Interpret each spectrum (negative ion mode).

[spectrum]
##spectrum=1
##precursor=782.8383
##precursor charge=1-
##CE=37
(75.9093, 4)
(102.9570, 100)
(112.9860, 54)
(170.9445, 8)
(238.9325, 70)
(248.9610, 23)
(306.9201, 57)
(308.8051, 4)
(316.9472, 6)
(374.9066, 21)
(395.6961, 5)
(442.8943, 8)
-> Reads as salt cluster ion (C11H11O22ClNa11-). Confidence 0.92. RT 442 s.

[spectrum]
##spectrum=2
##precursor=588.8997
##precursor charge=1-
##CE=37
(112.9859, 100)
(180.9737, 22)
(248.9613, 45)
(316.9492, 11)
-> Reads as inorganic or metal-containing ion. Confidence 0.80. RT 433 s.

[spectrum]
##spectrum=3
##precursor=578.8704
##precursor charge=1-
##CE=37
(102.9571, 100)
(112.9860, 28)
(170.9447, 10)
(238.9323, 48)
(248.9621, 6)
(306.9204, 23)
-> Reads as inorganic or metal-containing ion. Confidence 0.80. RT 433 s.

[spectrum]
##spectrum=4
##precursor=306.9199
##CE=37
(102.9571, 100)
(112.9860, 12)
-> Reads as inorganic or metal-containing ion. Confidence 0.80. RT 438 s.

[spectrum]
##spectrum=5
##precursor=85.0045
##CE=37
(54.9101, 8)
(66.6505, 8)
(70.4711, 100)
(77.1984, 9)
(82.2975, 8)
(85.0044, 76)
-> The ion is C2HN2O2-. A better scan would help confirm this. Much of the strong signal is not assigned to this ion. RT 437 s.

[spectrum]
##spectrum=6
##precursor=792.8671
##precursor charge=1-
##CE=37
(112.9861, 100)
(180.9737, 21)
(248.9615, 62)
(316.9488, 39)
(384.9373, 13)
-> Reads as salt cluster ion (C12H8O20F6Na9-). Confidence 0.64. RT 442 s.

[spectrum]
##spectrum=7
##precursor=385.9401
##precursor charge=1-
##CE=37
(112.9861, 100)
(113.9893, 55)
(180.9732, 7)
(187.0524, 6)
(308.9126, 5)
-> Reads as inorganic or metal-containing ion. Confidence 0.80. RT 440 s.

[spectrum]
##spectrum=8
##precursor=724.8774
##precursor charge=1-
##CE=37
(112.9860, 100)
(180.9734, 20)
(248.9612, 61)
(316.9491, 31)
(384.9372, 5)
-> Reads as salt cluster ion (C11H7O18F6Na8-). Confidence 0.87. RT 440 s.

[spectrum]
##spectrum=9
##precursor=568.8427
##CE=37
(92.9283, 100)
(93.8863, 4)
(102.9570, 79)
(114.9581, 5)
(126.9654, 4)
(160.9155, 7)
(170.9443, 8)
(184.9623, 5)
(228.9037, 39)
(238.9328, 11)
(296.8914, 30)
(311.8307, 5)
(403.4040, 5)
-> Reads as inorganic or metal-containing ion. Confidence 0.80. RT 440 s.

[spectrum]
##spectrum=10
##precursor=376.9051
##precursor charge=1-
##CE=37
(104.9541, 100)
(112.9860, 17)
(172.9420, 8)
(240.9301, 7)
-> Reads as inorganic or metal-containing ion. Confidence 0.80. RT 431 s.

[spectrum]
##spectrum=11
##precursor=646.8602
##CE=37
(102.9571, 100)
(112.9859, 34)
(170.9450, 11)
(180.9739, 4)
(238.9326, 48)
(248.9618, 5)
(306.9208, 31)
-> Reads as inorganic or metal-containing ion. Confidence 0.80. RT 437 s.

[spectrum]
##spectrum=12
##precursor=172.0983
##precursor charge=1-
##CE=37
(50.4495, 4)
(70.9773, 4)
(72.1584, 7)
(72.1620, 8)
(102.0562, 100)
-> Likely formula C8H15NO3 ([M-H]-, ion C8H14NO3-). Likely class: Carboxylic acids and derivatives. Confidence 0.92. RT 441 s.
Peak assignments: m/z 102.0562 C4H8NO2- (loss of C4H6O)

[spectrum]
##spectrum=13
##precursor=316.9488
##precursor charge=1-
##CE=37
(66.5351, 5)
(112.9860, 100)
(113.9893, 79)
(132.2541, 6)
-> Reads as salt cluster ion (C5H5O10Na4-). A better scan would help confirm this. Confidence 0.88. RT 436 s.

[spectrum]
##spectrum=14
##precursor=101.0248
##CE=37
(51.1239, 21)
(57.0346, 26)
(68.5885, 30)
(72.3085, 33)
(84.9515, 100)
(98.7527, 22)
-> Likely formula C4H6O3 ([M-H]-, ion C4H5O3-). The spectrum may be mixed. RT 438 s.

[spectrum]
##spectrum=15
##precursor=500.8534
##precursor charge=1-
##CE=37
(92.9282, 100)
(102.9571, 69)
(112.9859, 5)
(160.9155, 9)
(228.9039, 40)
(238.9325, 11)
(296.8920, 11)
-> Reads as inorganic or metal-containing ion. Confidence 0.80. RT 434 s.

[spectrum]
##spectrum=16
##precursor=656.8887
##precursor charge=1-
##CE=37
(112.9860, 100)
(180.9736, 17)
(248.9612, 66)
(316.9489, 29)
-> Reads as inorganic or metal-containing ion. Confidence 0.80. RT 437 s.

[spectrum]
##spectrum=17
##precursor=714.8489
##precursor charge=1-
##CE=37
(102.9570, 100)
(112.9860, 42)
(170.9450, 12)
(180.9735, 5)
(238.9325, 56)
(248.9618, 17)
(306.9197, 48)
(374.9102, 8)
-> Reads as salt cluster ion (C10H10O20ClNa10-). Confidence 0.77. RT 439 s.

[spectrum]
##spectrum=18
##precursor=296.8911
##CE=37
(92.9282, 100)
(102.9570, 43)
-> Reads as inorganic or metal-containing ion. Confidence 0.65. RT 443 s.

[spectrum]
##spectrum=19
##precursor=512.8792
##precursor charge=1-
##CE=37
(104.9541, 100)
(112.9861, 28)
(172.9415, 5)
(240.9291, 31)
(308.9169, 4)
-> Reads as inorganic or metal-containing ion. Confidence 0.80. RT 442 s.

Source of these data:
Source: Mus musculus
Acquired on: Thermo Q Exactive Plus Orbitrap
Sample metadata: time: 60 min after glutamine; genotype: wild type; treatment: 5 mM glutamine resupply after glutamine-free medium; material: primary hepatocytes; chromatography: Other; HILICpak VT50 2D column (150 mm x 2.0 mm, 5 µm particle size, Shodex, Japan)
Data set: GLS2KO vs WT mouse hepatocytes
